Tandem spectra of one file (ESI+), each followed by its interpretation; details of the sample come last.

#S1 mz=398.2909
81.070 11 C6H9+
95.085 12 C7H11+
96.044 34 C5H6NO+
97.101 7 C7H13+
105.070 9 C8H9+
107.085 10 C8H11+
119.085 8 C9H11+
126.055 31 C6H8NO2+
133.101 8 C10H13+
144.066 100 C6H10NO3+
145.101 12 C11H13+
146.105 8
147.117 8 C11H15+
159.117 10 C12H15+
160.120 7
214.167 10
242.199 7
350.270 8 C21H36NO3+
Ion formula probably C22H40NO5+. This scan alone may not settle the call. Estimated probability 0.77. It comes off at 9.7 min.

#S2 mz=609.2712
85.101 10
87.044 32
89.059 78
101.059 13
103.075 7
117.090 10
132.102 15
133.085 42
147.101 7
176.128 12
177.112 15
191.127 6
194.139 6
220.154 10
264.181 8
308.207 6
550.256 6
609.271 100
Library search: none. Formula: undetermined. Low-mass fragments fit 89.059 C4H9O2+, 87.044 C4H7O2+, 85.101 C6H13+. Possible markers: 89.059 (polyethylene glycol unit). It comes off at 9.7 min.

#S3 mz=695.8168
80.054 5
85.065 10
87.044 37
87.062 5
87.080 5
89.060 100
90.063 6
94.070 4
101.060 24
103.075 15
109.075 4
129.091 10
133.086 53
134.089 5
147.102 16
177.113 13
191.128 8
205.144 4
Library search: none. Formula: undetermined. Low-mass fragments fit 147.102 C7H15O3+, 133.086 C6H13O3+, 129.091 C7H13O2+, 103.075 C5H11O2+, 101.060 C5H9O2+, 89.060 C4H9O2+, 87.044 C4H7O2+, 85.065 C5H9O+. Possible markers: 133.086 (polyethylene glycol unit), 89.060 (polyethylene glycol unit). It comes off at 9.7 min.

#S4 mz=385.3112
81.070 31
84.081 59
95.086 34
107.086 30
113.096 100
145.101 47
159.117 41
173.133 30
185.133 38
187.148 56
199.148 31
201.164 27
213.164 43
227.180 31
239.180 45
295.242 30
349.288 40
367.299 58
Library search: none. Formula: undetermined. Low-mass fragments fit 173.133 C13H17+, 159.117 C12H15+, 145.101 C11H13+, 113.096 C7H13O+, 107.086 C8H11+, 95.086 C7H11+, 84.081 C5H10N+, 81.070 C6H9+. Possible markers: 84.081 (lysine or pipecolate immonium). It comes off at 9.7 min.

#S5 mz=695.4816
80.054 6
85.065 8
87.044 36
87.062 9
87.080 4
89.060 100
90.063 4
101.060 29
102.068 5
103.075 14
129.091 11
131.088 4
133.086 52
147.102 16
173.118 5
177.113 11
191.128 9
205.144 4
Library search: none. Formula: undetermined. Low-mass fragments fit 173.118 C9H17O3+, 147.102 C7H15O3+, 133.086 C6H13O3+, 129.091 C7H13O2+, 103.075 C5H11O2+, 101.060 C5H9O2+, 89.060 C4H9O2+, 87.044 C4H7O2+, 85.065 C5H9O+. Possible markers: 133.086 (polyethylene glycol unit), 89.060 (polyethylene glycol unit). It comes off at 9.8 min.

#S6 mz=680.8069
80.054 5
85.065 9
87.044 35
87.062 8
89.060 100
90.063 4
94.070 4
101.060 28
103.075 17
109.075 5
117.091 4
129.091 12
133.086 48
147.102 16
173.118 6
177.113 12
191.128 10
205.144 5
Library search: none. Formula: undetermined. Low-mass fragments fit 173.118 C9H17O3+, 147.102 C7H15O3+, 133.086 C6H13O3+, 129.091 C7H13O2+, 103.075 C5H11O2+, 101.060 C5H9O2+, 89.060 C4H9O2+, 87.044 C4H7O2+, 85.065 C5H9O+. Possible markers: 133.086 (polyethylene glycol unit), 89.060 (polyethylene glycol unit). It comes off at 9.8 min.

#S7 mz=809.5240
87.044 8 C4H7O2+
88.076 2
89.059 17 C4H9O2+
114.091 4
117.091 5 C6H13O2+
132.102 11
133.086 13 C6H13O3+
176.128 19
177.112 7 C8H17O4+
194.139 6
220.155 13
238.165 2
264.181 11
308.207 6
352.233 2
396.260 2
737.502 50
809.523 100 C39H78NaO15+ precursor
Ion formula probably C39H78NaO15+. Another ion of the same compound would help confirm this. Estimated probability 0.70. It comes off at 9.8 min.

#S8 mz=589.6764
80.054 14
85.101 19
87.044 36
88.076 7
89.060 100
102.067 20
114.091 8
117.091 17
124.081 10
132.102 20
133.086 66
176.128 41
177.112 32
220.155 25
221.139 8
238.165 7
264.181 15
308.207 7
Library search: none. Formula: undetermined. Low-mass fragments fit 133.086 C6H13O3+, 132.102 C6H14NO2+, 117.091 C6H13O2+, 89.060 C4H9O2+, 88.076 C4H10NO+, 87.044 C4H7O2+, 85.101 C6H13+. Possible markers: 133.086 (polyethylene glycol unit), 89.060 (polyethylene glycol unit). It comes off at 9.9 min.

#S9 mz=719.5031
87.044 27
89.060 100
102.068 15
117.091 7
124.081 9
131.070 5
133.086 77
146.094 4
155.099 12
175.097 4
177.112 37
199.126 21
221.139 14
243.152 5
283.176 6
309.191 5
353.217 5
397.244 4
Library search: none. Formula: undetermined. Low-mass fragments fit 133.086 C6H13O3+, 131.070 C6H11O3+, 117.091 C6H13O2+, 89.060 C4H9O2+, 87.044 C4H7O2+. Possible markers: 133.086 (polyethylene glycol unit), 89.060 (polyethylene glycol unit). It comes off at 9.9 min.

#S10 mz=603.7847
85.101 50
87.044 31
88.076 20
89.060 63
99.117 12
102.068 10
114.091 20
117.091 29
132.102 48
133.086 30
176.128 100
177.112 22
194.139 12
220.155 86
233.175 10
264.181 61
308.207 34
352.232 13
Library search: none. Formula: undetermined. Low-mass fragments fit 133.086 C6H13O3+, 132.102 C6H14NO2+, 117.091 C6H13O2+, 114.091 C6H12NO+, 99.117 C7H15+, 89.060 C4H9O2+, 88.076 C4H10NO+, 87.044 C4H7O2+, 85.101 C6H13+. Possible markers: 133.086 (polyethylene glycol unit), 89.060 (polyethylene glycol unit). It comes off at 10.0 min.

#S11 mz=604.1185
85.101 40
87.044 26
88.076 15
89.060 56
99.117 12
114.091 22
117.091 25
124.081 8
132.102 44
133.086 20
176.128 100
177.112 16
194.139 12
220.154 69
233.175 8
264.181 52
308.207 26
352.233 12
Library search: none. Candidate ion formulas, none certain: C20H30NO18S+ (91% of fragment height). Low-mass fragments fit 133.086 C6H13O3+, 132.102 C6H14NO2+, 117.091 C6H13O2+, 114.091 C6H12NO+, 99.117 C7H15+, 89.060 C4H9O2+, 88.076 C4H10NO+, 87.044 C4H7O2+, 85.101 C6H13+. Possible markers: 133.086 (polyethylene glycol unit), 89.060 (polyethylene glycol unit). It comes off at 10.0 min.

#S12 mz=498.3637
71.085 24 C5H11+
83.085 8 C6H11+
85.101 23 C6H13+
87.044 19 C4H7O2+
89.060 40 C4H9O2+
103.039 100 C4H7O3+
103.075 22 C5H11O2+
117.091 5 C6H13O2+
131.070 6 C6H11O3+
133.086 24 C6H13O3+
147.065 7 C6H11O4+
147.102 5 C7H15O3+
177.113 5 C8H17O4+
207.123 4 C9H19O5+
235.119 5 C10H19O6+
283.176 5 C12H27O7+
295.176 5 C13H27O7+
341.182 8 C14H29O9+
[M+NH4]+ of C24H48O9; probably CCCCCCCCCCOCCOCCOCCOCCOCCOCCOCC(=O)O or a near isomer. Estimated probability 0.70. It comes off at 10.0 min.
Ranked candidates for C24H48O9 [M+NH4]+: CCCCCCCCCCOCCOCCOCCOCCOCCOCCOCC(=O)O: 70% | none of these: 30%

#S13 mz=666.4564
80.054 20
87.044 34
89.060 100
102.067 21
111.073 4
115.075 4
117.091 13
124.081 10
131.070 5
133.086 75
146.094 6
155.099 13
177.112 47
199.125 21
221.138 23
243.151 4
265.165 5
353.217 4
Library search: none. Formula: undetermined. Low-mass fragments fit 133.086 C6H13O3+, 117.091 C6H13O2+, 89.060 C4H9O2+, 87.044 C4H7O2+. Possible markers: 133.086 (polyethylene glycol unit), 89.060 (polyethylene glycol unit). It comes off at 10.0 min.

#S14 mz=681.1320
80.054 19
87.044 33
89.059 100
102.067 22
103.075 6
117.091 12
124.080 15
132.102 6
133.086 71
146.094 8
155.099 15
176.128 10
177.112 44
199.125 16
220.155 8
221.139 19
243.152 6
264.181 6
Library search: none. Formula: undetermined. Low-mass fragments fit 133.086 C6H13O3+, 103.075 C5H11O2+, 89.059 C4H9O2+, 87.044 C4H7O2+. Possible markers: 133.086 (polyethylene glycol unit), 89.059 (polyethylene glycol unit). It comes off at 10.0 min.

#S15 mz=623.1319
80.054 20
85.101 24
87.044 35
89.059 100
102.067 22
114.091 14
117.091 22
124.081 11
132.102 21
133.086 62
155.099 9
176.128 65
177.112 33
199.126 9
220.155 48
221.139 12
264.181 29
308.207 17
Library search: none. Formula: undetermined. Low-mass fragments fit 133.086 C6H13O3+, 132.102 C6H14NO2+, 89.059 C4H9O2+, 87.044 C4H7O2+, 85.101 C6H13+. Possible markers: 133.086 (polyethylene glycol unit), 89.059 (polyethylene glycol unit). It comes off at 10.1 min.

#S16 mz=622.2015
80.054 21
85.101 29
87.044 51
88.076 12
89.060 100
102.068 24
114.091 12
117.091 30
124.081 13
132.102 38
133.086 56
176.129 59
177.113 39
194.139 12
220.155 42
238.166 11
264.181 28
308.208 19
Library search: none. Formula: undetermined. Low-mass fragments fit 133.086 C6H13O3+, 132.102 C6H14NO2+, 117.091 C6H13O2+, 114.091 C6H12NO+, 89.060 C4H9O2+, 88.076 C4H10NO+, 87.044 C4H7O2+, 85.101 C6H13+. Possible markers: 133.086 (polyethylene glycol unit), 89.060 (polyethylene glycol unit). It comes off at 10.1 min.

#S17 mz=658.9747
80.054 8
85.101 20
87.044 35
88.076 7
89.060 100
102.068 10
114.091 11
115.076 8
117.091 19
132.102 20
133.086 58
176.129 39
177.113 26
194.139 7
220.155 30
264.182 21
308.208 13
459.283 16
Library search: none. Formula: undetermined. Low-mass fragments fit 133.086 C6H13O3+, 132.102 C6H14NO2+, 117.091 C6H13O2+, 115.076 C6H11O2+, 114.091 C6H12NO+, 89.060 C4H9O2+, 88.076 C4H10NO+, 87.044 C4H7O2+, 85.101 C6H13+. Possible markers: 133.086 (polyethylene glycol unit), 89.060 (polyethylene glycol unit). It comes off at 10.1 min.

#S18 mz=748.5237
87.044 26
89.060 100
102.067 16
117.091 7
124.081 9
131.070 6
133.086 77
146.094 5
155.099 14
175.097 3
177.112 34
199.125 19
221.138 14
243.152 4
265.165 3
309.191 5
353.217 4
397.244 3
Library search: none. Formula: undetermined. Low-mass fragments fit 133.086 C6H13O3+, 131.070 C6H11O3+, 117.091 C6H13O2+, 89.060 C4H9O2+, 87.044 C4H7O2+. Possible markers: 133.086 (polyethylene glycol unit), 89.060 (polyethylene glycol unit). It comes off at 10.2 min.

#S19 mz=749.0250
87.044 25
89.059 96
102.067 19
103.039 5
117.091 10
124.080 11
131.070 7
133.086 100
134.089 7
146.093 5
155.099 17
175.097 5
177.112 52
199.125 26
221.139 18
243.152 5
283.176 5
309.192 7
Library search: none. Formula: undetermined. Low-mass fragments fit 133.086 C6H13O3+, 131.070 C6H11O3+, 103.039 C4H7O3+, 89.059 C4H9O2+, 87.044 C4H7O2+. Possible markers: 133.086 (polyethylene glycol unit), 89.059 (polyethylene glycol unit). It comes off at 10.2 min.

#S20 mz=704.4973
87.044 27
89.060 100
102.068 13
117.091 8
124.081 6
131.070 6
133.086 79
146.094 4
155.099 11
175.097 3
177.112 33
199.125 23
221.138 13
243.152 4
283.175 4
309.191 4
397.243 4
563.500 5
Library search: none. Formula: undetermined. Low-mass fragments fit 133.086 C6H13O3+, 131.070 C6H11O3+, 117.091 C6H13O2+, 89.060 C4H9O2+, 87.044 C4H7O2+. Possible markers: 133.086 (polyethylene glycol unit), 89.060 (polyethylene glycol unit). It comes off at 10.2 min.

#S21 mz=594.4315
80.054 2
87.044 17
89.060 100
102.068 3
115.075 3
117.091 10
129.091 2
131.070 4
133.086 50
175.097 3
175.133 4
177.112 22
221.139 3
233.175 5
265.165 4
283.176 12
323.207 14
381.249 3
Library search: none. Formula: undetermined. Low-mass fragments fit 133.086 C6H13O3+, 117.091 C6H13O2+, 89.060 C4H9O2+, 87.044 C4H7O2+. Possible markers: 133.086 (polyethylene glycol unit), 89.060 (polyethylene glycol unit). It comes off at 10.2 min.

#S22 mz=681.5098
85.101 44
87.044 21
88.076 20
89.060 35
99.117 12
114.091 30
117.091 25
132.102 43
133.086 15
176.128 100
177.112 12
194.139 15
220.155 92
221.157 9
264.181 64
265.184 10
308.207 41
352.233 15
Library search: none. Formula: undetermined. Low-mass fragments fit 133.086 C6H13O3+, 132.102 C6H14NO2+, 117.091 C6H13O2+, 114.091 C6H12NO+, 99.117 C7H15+, 89.060 C4H9O2+, 88.076 C4H10NO+, 87.044 C4H7O2+, 85.101 C6H13+. Possible markers: 89.060 (polyethylene glycol unit). It comes off at 10.2 min.

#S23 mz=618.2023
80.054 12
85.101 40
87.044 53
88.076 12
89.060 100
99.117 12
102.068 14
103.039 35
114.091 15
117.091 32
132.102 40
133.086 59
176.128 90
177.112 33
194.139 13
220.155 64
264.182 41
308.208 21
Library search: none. Candidate ion formulas, none certain: C26H36NO16+ (97% of fragment height). Low-mass fragments fit 133.086 C6H13O3+, 132.102 C6H14NO2+, 117.091 C6H13O2+, 114.091 C6H12NO+, 103.039 C4H7O3+, 99.117 C7H15+, 89.060 C4H9O2+, 88.076 C4H10NO+, 87.044 C4H7O2+, 85.101 C6H13+. Possible markers: 133.086 (polyethylene glycol unit), 89.060 (polyethylene glycol unit). It comes off at 10.2 min.

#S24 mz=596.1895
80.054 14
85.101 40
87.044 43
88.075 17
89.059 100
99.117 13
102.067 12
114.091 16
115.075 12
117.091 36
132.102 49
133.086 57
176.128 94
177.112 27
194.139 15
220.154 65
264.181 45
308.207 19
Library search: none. Candidate ion formulas, none certain: C27H35NO12P+ (97% of fragment height). Low-mass fragments fit 99.117 C7H15+, 89.059 C4H9O2+, 88.075 C4H10NO+, 87.044 C4H7O2+, 85.101 C6H13+. Possible markers: 89.059 (polyethylene glycol unit). It comes off at 10.3 min.

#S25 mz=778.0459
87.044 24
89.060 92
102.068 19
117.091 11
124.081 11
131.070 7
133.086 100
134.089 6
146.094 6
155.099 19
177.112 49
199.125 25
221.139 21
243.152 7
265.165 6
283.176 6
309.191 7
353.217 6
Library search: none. Formula: undetermined. Low-mass fragments fit 133.086 C6H13O3+, 131.070 C6H11O3+, 117.091 C6H13O2+, 89.060 C4H9O2+, 87.044 C4H7O2+. Possible markers: 133.086 (polyethylene glycol unit), 89.060 (polyethylene glycol unit). It comes off at 10.3 min.

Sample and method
Source: Burkholderia
Acquired on: Orbitrap ID-X
Method: Orbitrap ID-X LC-MS/MS
Medium: 2S4G
Extract: XAD resin
Dataset: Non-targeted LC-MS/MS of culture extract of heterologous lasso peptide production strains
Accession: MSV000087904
